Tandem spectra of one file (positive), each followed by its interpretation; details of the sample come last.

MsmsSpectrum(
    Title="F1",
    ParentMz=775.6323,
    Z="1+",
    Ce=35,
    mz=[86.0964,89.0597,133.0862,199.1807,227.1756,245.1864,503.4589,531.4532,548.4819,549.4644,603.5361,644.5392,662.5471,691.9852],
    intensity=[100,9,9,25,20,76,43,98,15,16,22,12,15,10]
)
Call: Likely formula C45H82N4O6 ([M+H]+, ion C45H83N4O6+). Confidence 0.73. RT 6.6 min.
Peak assignments: 86.0964 = C5H12N+ | 199.1807 = C11H23N2O+ | 227.1756 = C12H23N2O2+ | 245.1864 = C12H25N2O3+ | 503.4589 = C32H59N2O2+ | 531.4532 = C33H59N2O3+ | 548.4819 = C35H64O4+• | 549.4644 = C33H61N2O4+ | 603.5361 = C39H71O4+ | 662.5471 = C39H72N3O5+

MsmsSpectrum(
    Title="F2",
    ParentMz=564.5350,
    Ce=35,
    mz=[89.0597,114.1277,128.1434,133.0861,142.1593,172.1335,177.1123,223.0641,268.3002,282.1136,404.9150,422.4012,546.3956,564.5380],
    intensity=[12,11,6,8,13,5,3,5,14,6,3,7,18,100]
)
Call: Tentative composition C36H70NO3+. A better scan would help confirm this. Confidence 0.75. The spectrum may be mixed. RT 6.5 min.
Peak assignments: 114.1277 = C7H16N+ | 128.1434 = C8H18N+ | 142.1593 = C9H20N+ | 172.1335 = C9H18NO2+ | 268.3002 = C18H38N+ | 422.4012 = C27H52NO2+ | 564.5380 = precursor

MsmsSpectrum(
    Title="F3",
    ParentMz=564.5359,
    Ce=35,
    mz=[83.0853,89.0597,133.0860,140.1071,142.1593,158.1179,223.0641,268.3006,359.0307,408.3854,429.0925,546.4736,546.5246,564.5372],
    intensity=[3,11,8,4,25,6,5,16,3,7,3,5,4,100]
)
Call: Tentative composition C36H70NO3+. Confidence 0.70. RT 6.6 min.
Structure candidates for C36H69NO3 [M+H]+, most likely first: CCCCCCCCC=CCCCCCCCCNC(=O)CCCCCCCCCCCCCCCCC(=O)O (in silico), p=14% | [6-[[(Z)-octadec-9-enyl]amino]-6-oxohexyl] dodecanoate, CCCCCCCCC=CCCCCCCCCNC(=O)CCCCCOC(=O)CCCCCCCCCCC, p=3% | something else, p=83%
Peak assignments: 83.0853 = C6H11+ | 140.1071 = C8H14NO+ | 142.1593 = C9H20N+ | 158.1179 = C8H16NO2+ | 268.3006 = C18H38N+ | 408.3854 = C26H50NO2+ | 546.5246 = C36H68NO2+ (loss of H2O) | 564.5372 = precursor

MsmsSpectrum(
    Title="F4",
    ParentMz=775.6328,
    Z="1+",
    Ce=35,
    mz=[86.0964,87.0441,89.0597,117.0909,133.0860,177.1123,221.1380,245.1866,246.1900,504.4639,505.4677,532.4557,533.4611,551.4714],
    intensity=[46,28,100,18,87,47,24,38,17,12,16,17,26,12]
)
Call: Tentative composition C45H83N4O6+. A better scan would help confirm this. Confidence 0.73. RT 6.5 min.
Peak assignments: 86.0964 = C5H12N+ | 87.0441 = C4H7O2+ | 117.0909 = C6H13O2+ | 245.1866 = C12H25N2O3+ | 504.4639 = C29H62NO5+ | 505.4677 = C27H61N4O4+ | 551.4714 = C37H61NO2+•

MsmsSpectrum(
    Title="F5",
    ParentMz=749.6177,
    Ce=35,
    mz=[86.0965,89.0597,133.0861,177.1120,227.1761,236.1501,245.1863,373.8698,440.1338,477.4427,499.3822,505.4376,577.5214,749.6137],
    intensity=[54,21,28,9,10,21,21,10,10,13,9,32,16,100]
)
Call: Small ions: 89.0597 C4H9O2+, 86.0965 C5H12N+. No formula scored well. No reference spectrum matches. The spectrum may be mixed. RT 6.6 min.

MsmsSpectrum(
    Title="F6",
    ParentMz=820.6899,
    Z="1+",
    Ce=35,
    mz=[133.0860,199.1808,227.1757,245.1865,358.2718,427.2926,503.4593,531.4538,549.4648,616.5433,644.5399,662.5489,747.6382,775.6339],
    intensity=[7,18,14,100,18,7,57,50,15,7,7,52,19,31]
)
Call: No formula scored well. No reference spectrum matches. RT 6.6 min.

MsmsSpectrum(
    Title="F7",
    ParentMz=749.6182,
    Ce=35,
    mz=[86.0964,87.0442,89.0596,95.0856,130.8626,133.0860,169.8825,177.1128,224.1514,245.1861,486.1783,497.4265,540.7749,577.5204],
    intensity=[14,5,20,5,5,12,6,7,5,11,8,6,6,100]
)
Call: Small ions: 89.0596 C4H9O2+, 87.0442 C4H7O2+, 86.0964 C5H12N+. No formula scored well. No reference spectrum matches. The spectrum may be mixed. RT 6.5 min.

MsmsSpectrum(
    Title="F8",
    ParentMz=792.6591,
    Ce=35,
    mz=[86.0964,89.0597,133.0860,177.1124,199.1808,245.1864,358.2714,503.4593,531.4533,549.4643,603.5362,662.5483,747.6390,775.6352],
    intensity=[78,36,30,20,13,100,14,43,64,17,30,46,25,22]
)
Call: Likely formula C45H82N4O6 ([M+NH4]+, ion C45H86N5O6+). Confidence 0.72. The spectrum may be mixed. RT 6.6 min.
Peak assignments: 86.0964 = C5H12N+ | 199.1808 = C11H23N2O+ | 245.1864 = C12H25N2O3+ | 358.2714 = C18H36N3O4+ | 503.4593 = C32H59N2O2+ | 531.4533 = C33H59N2O3+ | 549.4643 = C33H61N2O4+ | 603.5362 = C39H71O4+ | 662.5483 = C39H72N3O5+ | 747.6390 = C44H83N4O5+ (loss of CH3NO)

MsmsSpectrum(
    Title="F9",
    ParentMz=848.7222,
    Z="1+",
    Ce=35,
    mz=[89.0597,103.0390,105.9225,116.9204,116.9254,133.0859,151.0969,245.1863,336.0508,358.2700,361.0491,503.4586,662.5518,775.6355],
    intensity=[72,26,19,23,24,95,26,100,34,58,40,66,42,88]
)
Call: Small ions: 151.0969 C6H15O4+, 103.0390 C4H7O3+, 89.0597 C4H9O2+. No formula scored well. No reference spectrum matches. RT 6.5 min.

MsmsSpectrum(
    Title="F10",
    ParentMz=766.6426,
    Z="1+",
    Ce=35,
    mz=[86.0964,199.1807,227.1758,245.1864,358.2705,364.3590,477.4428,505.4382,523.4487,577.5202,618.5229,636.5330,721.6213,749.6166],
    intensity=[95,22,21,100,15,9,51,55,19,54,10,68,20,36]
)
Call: Tentative composition C43H84N5O6+. Confidence 0.56. RT 6.6 min.
Peak assignments: 86.0964 = C5H12N+ | 199.1807 = C11H23N2O+ | 227.1758 = C12H23N2O2+ | 245.1864 = C12H25N2O3+ | 358.2705 = C18H36N3O4+ | 364.3590 = C24H46NO+ | 477.4428 = C30H57N2O2+ | 505.4382 = C31H57N2O3+ | 523.4487 = C31H59N2O4+ | 577.5202 = C37H69O4+ | 721.6213 = C42H81N4O5+ (loss of CH3NO) | 749.6166 = C43H81N4O6+ (loss of NH3)

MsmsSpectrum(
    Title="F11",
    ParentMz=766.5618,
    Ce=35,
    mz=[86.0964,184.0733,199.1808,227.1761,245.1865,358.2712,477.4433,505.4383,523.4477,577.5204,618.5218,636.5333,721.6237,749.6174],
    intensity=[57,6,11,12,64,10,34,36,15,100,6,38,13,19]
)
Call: Tentative composition C40H81NO10P+. Confidence 0.70. The spectrum may be mixed. RT 6.5 min.
Peak assignments: 184.0733 = C5H15NO4P+ | 477.4433 = C28H62O3P+ | 505.4383 = C29H62O4P+ | 523.4477 = C29H64O5P+ | 577.5204 = C37H69O4+ | 618.5218 = C35H73NO5P+ | 636.5333 = C35H75NO6P+

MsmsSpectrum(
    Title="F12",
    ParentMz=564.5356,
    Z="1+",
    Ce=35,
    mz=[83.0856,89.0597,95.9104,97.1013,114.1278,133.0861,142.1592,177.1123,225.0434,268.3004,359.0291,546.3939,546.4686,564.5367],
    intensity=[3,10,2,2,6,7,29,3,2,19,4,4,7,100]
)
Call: Tentative composition C36H70NO3+. Confidence 0.70. RT 6.6 min.
Structure candidates for C36H69NO3 [M+H]+, most likely first: CCCCCCCCC=CCCCCCCCCNC(=O)CCCCCCCCCCCCCCCCC(=O)O (in silico), p=14% | [6-[[(Z)-octadec-9-enyl]amino]-6-oxohexyl] dodecanoate, CCCCCCCCC=CCCCCCCCCNC(=O)CCCCCOC(=O)CCCCCCCCCCC, p=3% | something else, p=83%
Peak assignments: 83.0856 = C6H11+ | 97.1013 = C7H13+ | 114.1278 = C7H16N+ | 142.1592 = C9H20N+ | 268.3004 = C18H38N+ | 564.5367 = precursor

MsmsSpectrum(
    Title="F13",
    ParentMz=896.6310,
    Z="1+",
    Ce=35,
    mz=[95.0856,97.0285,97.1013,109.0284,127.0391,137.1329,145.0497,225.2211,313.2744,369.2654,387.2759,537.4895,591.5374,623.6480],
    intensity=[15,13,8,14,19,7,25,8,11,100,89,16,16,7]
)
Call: Likely formula C46H86O15 ([M+NH4]+, ion C46H90NO15+). Confidence 0.85. RT 6.5 min.
Peak assignments: 95.0856 = C7H11+ | 97.0285 = C5H5O2+ | 97.1013 = C7H13+ | 109.0284 = C6H5O2+ | 127.0391 = C6H7O3+ | 137.1329 = C10H17+ | 145.0497 = C6H9O4+ | 225.2211 = C15H29O+ | 313.2744 = C19H37O3+ | 369.2654 = C21H37O5+ | 387.2759 = C21H39O6+ | 537.4895 = C34H65O4+ | 591.5374 = C38H71O4+

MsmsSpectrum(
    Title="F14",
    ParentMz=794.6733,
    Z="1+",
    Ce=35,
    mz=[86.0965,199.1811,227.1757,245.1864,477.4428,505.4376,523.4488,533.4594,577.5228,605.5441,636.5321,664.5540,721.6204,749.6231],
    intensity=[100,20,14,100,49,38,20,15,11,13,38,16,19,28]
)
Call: Small ions: 86.0965 C5H12N+. No formula scored well. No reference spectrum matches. RT 6.6 min.

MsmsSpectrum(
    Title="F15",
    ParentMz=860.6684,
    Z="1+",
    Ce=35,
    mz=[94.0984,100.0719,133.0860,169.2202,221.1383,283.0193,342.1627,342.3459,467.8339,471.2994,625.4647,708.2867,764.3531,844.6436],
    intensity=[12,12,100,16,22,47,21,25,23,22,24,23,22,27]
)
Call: Tentative composition C44H94NO14+. A better scan would help confirm this. RT 6.6 min.

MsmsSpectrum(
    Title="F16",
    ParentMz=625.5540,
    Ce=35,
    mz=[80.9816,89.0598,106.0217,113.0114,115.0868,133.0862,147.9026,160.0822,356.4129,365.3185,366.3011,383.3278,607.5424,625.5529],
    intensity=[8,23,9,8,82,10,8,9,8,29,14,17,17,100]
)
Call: Small ions: 115.0868 C5H11N2O+, 89.0598 C4H9O2+. No formula scored well. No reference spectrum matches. The spectrum may be mixed. RT 6.7 min.

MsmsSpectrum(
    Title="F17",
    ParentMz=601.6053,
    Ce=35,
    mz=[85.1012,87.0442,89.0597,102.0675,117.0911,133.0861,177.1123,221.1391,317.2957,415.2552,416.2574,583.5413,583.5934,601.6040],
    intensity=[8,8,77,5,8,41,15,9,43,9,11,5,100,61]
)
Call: Mass differences fit H2O to 583.5934. Small ions: 117.0911 C6H13O2+, 89.0597 C4H9O2+, 87.0442 C4H7O2+, 85.1012 C6H13+. No formula scored well. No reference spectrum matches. The spectrum may be mixed. RT 6.6 min.

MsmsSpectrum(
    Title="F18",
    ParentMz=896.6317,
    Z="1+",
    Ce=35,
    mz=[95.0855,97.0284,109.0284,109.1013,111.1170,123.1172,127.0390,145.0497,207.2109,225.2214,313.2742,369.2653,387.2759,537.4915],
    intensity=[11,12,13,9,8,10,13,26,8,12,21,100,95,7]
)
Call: Likely formula C46H86O15 ([M+NH4]+, ion C46H90NO15+). Confidence 0.87. RT 6.6 min.
Peak assignments: 95.0855 = C7H11+ | 97.0284 = C5H5O2+ | 109.0284 = C6H5O2+ | 109.1013 = C8H13+ | 111.1170 = C8H15+ | 123.1172 = C9H15+ | 127.0390 = C6H7O3+ | 145.0497 = C6H9O4+ | 207.2109 = C15H27+ | 225.2214 = C15H29O+ | 313.2742 = C19H37O3+ | 369.2653 = C21H37O5+ | 387.2759 = C21H39O6+

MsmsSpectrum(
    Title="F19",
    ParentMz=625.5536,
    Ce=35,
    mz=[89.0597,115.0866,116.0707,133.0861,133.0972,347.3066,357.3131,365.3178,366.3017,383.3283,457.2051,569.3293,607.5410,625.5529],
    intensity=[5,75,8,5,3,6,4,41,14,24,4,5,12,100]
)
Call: Likely formula C37H72N2O5 ([M+H]+, ion C37H73N2O5+). Class: Carboxylic acids and derivatives. Confidence 0.96. RT 6.5 min.
Structure candidates for C37H72N2O5 [M+H]+, most likely first: Ornithine-containing lipid, CC(C)CCCCCCCCCCCC(=O)OC(CCCCCCCCCCCC(C)C)CC(=O)NC(CCCN)C(=O)O, p=13% | something else, p=87%
Peak assignments: 115.0866 = C5H11N2O+ | 116.0707 = C5H10NO2+ | 365.3178 = C22H41N2O2+ | 366.3017 = C22H40NO3+ | 383.3283 = C22H43N2O3+ | 607.5410 = C37H71N2O4+ (loss of H2O) | 625.5529 = precursor

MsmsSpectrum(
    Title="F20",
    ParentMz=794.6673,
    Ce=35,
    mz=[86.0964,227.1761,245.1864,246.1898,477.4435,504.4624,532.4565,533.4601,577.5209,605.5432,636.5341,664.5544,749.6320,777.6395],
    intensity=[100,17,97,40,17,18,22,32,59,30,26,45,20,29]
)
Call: Mass differences fit NH3 to 777.6395. Small ions: 86.0964 C5H12N+. No formula scored well. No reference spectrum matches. RT 6.5 min.

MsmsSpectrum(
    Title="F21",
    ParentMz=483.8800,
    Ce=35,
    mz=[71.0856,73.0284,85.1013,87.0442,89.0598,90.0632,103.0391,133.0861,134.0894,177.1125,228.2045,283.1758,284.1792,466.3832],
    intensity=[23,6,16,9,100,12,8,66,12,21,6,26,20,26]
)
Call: Small ions: 103.0391 C4H7O3+, 89.0598 C4H9O2+, 87.0442 C4H7O2+, 85.1013 C6H13+, 73.0284 C3H5O2+, 71.0856 C5H11+. No formula scored well. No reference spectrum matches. The spectrum may be mixed. RT 6.6 min.

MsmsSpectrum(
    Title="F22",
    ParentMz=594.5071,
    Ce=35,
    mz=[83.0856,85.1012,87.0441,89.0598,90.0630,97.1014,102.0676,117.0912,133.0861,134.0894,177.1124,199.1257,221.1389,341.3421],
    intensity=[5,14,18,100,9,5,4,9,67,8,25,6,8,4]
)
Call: Small ions: 117.0912 C6H13O2+, 89.0598 C4H9O2+, 87.0441 C4H7O2+, 85.1012 C6H13+. No formula scored well. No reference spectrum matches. RT 6.6 min.

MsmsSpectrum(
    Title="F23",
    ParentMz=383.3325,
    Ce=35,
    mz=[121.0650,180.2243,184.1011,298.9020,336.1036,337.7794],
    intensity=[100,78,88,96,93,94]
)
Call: Tentative composition C27H43O+. A better scan would help confirm this. Some main peaks are unassigned, so the spectrum may be mixed. RT 6.6 min.

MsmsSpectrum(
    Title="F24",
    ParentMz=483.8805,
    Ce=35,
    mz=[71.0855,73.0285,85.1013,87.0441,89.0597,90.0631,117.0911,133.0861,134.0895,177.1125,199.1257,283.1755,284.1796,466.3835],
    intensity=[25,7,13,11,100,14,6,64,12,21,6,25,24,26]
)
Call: Small ions: 117.0911 C6H13O2+, 89.0597 C4H9O2+, 87.0441 C4H7O2+, 85.1013 C6H13+, 73.0285 C3H5O2+, 71.0855 C5H11+. No formula scored well. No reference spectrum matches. The spectrum may be mixed. RT 6.7 min.

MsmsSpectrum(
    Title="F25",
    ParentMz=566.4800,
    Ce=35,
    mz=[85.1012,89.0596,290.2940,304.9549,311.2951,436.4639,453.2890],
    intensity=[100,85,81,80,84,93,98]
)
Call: Tentative composition C34H64NO5+. A better scan would help confirm this. Confidence 0.77. RT 6.6 min.
Peak assignments: 85.1012 = C6H13+ | 311.2951 = C20H39O2+

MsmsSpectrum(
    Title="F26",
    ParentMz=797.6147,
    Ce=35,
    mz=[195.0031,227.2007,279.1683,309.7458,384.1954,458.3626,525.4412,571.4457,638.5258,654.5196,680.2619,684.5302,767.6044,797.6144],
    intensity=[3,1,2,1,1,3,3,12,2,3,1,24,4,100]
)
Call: Tentative composition C45H82N4NaO6+. This ion alone may not settle the call. Confidence 0.73. RT 6.6 min.
Peak assignments: 227.2007 = C14H27O2+ | 279.1683 = C13H24N2NaO3+ | 384.1954 = C26H26NO2+ | 767.6044 = C44H80N4NaO5+ (loss of CH2O) | 797.6144 = precursor

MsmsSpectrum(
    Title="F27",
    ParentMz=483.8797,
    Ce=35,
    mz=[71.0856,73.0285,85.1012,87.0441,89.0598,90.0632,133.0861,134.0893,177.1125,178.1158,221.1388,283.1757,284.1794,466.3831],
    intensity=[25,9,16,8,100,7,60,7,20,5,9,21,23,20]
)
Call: Small ions: 89.0598 C4H9O2+, 87.0441 C4H7O2+, 85.1012 C6H13+, 73.0285 C3H5O2+, 71.0856 C5H11+. No formula scored well. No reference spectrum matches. The spectrum may be mixed. RT 6.5 min.

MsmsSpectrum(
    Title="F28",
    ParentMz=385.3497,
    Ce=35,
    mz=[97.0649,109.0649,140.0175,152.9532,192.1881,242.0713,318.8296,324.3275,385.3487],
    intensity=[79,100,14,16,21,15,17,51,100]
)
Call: Small ions: 109.0649 C7H9O+, 97.0649 C6H9O+. No formula scored well. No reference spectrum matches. RT 6.6 min.

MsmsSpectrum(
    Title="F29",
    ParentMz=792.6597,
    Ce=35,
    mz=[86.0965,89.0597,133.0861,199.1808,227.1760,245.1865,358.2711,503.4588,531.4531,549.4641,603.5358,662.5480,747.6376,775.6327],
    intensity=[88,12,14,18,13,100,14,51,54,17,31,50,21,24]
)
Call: Likely formula C45H82N4O6 ([M+NH4]+, ion C45H86N5O6+). Confidence 0.72. RT 6.6 min.
Peak assignments: 86.0965 = C5H12N+ | 199.1808 = C11H23N2O+ | 227.1760 = C12H23N2O2+ | 245.1865 = C12H25N2O3+ | 358.2711 = C18H36N3O4+ | 503.4588 = C32H59N2O2+ | 531.4531 = C33H59N2O3+ | 549.4641 = C33H61N2O4+ | 603.5358 = C39H71O4+ | 662.5480 = C39H72N3O5+ | 747.6376 = C44H83N4O5+ (loss of CH3NO) | 775.6327 = C45H83N4O6+ (loss of NH3)

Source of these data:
Species: Homo sapiens
Acquired on: Obitrap ID-X Tribrid
Material: tibial bone
Clinical group: deceased body donor
Decomposition stage: Skeletonised
Time: 219 days post-mortem
Method: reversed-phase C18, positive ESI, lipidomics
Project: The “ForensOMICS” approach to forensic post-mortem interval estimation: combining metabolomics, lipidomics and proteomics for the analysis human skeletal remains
